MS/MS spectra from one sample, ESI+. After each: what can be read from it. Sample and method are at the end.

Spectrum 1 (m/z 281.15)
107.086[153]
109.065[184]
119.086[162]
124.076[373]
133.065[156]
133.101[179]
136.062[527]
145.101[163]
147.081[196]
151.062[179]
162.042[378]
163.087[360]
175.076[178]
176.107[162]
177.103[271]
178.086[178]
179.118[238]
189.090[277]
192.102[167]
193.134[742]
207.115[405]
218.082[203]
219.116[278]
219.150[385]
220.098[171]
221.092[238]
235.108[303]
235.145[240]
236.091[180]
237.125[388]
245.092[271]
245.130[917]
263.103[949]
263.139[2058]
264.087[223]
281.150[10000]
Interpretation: Low-mass fragments fit 136.062 C5H6N5+, 124.076 C7H10NO+, 119.086 C9H11+, 109.065 C7H9O+, 107.086 C8H11+. Formula: undetermined. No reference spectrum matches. Retention 2.3 min.

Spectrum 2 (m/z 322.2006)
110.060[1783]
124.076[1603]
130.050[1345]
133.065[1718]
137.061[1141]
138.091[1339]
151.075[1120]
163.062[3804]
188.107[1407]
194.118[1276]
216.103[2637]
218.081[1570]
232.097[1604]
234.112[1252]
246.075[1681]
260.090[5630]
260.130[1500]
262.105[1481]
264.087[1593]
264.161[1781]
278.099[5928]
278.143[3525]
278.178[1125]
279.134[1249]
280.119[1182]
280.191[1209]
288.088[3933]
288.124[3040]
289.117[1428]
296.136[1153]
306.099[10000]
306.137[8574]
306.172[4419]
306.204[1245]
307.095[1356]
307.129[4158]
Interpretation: Low-mass fragments fit 138.091 C8H12NO+, 130.050 C5H8NO3+, 124.076 C7H10NO+, 110.060 C6H8NO+. Formula: undetermined. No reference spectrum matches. Retention 2.2 min.

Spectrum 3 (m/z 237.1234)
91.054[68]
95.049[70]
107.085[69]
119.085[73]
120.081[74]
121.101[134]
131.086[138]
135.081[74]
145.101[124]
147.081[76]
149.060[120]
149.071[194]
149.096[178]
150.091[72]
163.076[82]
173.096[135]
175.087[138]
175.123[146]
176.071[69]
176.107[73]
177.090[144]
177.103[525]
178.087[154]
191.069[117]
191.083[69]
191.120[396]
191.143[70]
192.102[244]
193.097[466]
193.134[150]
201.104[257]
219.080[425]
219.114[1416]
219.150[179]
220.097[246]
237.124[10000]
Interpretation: Low-mass fragments fit 150.091 C9H12NO+, 149.096 C10H13O+, 135.081 C9H11O+, 131.086 C10H11+, 121.101 C9H13+, 120.081 C8H10N+, 119.085 C9H11+. Formula: undetermined. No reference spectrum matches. Retention 2.2 min.

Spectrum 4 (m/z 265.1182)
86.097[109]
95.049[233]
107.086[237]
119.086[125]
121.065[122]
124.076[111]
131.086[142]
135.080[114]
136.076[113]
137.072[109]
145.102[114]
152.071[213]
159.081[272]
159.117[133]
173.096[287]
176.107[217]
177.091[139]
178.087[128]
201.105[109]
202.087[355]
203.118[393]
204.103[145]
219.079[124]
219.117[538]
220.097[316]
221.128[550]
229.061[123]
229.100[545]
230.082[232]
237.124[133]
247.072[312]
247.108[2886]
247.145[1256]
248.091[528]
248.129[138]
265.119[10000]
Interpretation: Low-mass fragments fit 107.086 C8H11+, 95.049 C6H7O+. Formula: undetermined. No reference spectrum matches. Retention 2.2 min.

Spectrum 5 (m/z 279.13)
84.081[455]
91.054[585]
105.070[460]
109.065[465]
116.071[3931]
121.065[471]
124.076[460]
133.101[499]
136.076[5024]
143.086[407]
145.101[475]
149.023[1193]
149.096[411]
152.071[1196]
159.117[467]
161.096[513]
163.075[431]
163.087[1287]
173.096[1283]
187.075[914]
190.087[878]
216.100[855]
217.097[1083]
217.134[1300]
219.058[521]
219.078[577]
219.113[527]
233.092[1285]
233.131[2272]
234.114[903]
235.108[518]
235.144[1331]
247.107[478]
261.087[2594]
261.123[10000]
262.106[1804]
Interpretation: Low-mass fragments fit 152.071 C8H10NO2+, 136.076 C8H10NO+, 116.071 C5H10NO2+, 91.054 C7H7+. Formula: undetermined. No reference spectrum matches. Retention 2.1 min.

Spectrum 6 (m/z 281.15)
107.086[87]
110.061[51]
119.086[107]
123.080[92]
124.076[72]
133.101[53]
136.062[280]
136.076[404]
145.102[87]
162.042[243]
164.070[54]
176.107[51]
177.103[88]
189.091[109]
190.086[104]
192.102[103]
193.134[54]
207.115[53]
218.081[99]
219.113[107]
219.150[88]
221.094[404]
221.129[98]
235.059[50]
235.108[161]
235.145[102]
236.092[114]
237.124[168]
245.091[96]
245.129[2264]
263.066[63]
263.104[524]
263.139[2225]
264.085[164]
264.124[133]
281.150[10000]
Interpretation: Low-mass fragments fit 136.076 C8H10NO+, 136.062 C5H6N5+. Formula: undetermined. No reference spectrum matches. Retention 2.1 min.

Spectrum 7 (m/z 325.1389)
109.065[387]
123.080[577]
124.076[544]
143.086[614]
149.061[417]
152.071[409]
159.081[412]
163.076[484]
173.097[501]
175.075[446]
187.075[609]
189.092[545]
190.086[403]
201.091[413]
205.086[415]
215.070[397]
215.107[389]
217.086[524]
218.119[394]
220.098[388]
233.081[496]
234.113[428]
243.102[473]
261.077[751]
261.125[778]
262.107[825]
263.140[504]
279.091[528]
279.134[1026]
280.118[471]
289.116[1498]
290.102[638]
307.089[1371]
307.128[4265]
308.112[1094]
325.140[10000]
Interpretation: Low-mass fragments fit 152.071 C8H10NO2+, 143.086 C11H11+, 124.076 C7H10NO+, 109.065 C7H9O+. Formula: undetermined. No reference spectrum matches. Retention 2.3 min.

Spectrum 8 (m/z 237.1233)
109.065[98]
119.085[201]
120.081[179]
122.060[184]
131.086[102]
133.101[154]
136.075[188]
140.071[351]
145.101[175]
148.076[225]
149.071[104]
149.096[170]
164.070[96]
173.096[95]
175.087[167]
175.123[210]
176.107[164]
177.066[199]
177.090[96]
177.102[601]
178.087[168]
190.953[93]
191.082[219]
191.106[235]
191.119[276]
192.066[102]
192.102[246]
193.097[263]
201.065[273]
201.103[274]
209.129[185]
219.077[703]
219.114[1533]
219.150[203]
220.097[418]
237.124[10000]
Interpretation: Low-mass fragments fit 149.096 C10H13O+, 140.071 C7H10NO2+, 131.086 C10H11+, 122.060 C7H8NO+, 120.081 C8H10N+, 119.085 C9H11+, 109.065 C7H9O+. Formula: undetermined. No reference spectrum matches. Retention 2.1 min.

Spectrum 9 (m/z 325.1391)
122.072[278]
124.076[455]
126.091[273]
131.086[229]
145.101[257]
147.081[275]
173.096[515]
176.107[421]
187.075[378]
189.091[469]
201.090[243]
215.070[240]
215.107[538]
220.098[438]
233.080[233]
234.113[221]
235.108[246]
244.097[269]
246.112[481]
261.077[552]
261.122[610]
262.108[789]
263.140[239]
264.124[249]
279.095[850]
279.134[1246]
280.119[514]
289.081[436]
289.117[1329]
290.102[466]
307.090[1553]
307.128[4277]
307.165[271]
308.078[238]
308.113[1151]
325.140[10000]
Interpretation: Low-mass fragments fit 131.086 C10H11+, 126.091 C7H12NO+, 124.076 C7H10NO+. Formula: undetermined. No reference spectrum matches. Retention 2.1 min.

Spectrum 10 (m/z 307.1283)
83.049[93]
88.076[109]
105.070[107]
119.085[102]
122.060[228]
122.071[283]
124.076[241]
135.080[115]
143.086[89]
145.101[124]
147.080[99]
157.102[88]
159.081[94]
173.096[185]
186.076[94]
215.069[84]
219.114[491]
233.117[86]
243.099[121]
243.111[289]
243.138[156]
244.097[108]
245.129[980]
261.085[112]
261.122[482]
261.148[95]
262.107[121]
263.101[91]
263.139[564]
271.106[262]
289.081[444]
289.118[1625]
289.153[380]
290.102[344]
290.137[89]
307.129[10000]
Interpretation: Low-mass fragments fit 143.086 C11H11+, 124.076 C7H10NO+, 122.071 C6H8N3+, 122.060 C7H8NO+, 119.085 C9H11+, 105.070 C8H9+, 88.076 C4H10NO+, 83.049 C5H7O+. Formula: undetermined. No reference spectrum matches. Retention 2.1 min.

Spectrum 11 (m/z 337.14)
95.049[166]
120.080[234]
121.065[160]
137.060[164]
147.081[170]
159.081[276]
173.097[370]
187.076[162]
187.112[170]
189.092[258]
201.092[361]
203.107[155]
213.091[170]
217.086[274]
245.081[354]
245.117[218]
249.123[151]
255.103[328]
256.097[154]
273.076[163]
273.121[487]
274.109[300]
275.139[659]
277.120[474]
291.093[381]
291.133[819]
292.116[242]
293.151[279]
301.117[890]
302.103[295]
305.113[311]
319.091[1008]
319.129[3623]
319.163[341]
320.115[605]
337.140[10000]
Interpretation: Low-mass fragments fit 120.080 C8H10N+. Formula: undetermined. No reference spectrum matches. Retention 2.3 min.

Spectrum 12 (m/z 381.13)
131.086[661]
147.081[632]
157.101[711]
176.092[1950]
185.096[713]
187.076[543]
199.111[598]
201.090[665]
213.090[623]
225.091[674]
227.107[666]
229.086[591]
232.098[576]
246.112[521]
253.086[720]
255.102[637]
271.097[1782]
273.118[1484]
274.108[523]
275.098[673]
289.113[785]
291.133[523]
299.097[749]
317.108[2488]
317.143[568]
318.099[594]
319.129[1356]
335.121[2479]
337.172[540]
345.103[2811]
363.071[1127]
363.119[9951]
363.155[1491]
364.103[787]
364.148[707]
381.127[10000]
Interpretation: Low-mass fragments fit 131.086 C10H11+. Formula: undetermined. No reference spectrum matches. Retention 2.1 min.

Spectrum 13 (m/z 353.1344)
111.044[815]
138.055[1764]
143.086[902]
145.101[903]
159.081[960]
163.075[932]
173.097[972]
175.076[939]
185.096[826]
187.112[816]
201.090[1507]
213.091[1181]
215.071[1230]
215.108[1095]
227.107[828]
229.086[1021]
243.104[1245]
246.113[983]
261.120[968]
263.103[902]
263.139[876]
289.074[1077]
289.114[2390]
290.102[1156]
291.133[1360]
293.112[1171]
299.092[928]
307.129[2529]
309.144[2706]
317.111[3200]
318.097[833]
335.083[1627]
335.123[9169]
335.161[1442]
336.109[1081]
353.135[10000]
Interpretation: Low-mass fragments fit 143.086 C11H11+, 138.055 C7H8NO2+, 111.044 C6H7O2+. Formula: undetermined. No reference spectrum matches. Retention 2.3 min.

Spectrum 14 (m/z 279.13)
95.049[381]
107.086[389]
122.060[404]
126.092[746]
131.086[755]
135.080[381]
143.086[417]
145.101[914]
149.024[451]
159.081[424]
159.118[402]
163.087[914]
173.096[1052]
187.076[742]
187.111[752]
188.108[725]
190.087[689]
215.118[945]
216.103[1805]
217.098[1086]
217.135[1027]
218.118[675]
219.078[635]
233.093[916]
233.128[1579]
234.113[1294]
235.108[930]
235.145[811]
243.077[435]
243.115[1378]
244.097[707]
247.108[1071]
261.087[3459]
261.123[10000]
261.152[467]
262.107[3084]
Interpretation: Low-mass fragments fit 126.092 C7H12NO+. Formula: undetermined. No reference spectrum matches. Retention 2.3 min.

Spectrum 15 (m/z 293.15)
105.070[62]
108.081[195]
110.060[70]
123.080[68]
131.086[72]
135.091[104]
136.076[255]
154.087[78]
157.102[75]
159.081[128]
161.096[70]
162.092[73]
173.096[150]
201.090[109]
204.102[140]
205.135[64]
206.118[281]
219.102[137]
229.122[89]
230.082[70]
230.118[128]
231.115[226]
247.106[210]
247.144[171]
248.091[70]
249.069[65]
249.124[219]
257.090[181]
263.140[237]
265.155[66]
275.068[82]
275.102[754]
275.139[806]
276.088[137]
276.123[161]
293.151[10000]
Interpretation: Low-mass fragments fit 154.087 C8H12NO2+, 136.076 C8H10NO+, 135.091 C8H11N2+, 131.086 C10H11+, 123.080 C8H11O+, 110.060 C6H8NO+, 108.081 C7H10N+, 105.070 C8H9+. Formula: undetermined. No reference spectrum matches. Retention 2.3 min.

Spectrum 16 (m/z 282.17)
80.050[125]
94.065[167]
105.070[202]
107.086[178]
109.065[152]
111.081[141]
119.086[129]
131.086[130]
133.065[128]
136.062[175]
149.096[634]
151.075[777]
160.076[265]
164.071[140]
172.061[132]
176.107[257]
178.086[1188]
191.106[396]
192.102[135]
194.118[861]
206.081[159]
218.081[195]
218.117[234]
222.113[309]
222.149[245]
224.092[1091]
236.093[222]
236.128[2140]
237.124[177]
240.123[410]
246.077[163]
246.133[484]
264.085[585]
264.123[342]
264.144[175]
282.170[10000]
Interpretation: Low-mass fragments fit 149.096 C10H13O+, 136.062 C5H6N5+, 131.086 C10H11+, 119.086 C9H11+, 111.081 C7H11O+, 109.065 C7H9O+, 107.086 C8H11+, 105.070 C8H9+, 94.065 C6H8N+, 80.050 C5H6N+. Formula: undetermined. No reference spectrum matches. Retention 2.1 min.

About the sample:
Source given for the study: environmental samples
Mass spectrometer: Q Exactive
Material: seawater dissolved organic matter
Method: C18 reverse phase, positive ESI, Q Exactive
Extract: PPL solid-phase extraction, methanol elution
Latitude and longitude as deposited: 34.85 N, 121.52 W
Project: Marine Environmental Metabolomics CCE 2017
Tags: Metabolomics, Dissolved Organic Matter, DOM, Environmental Metabolomics
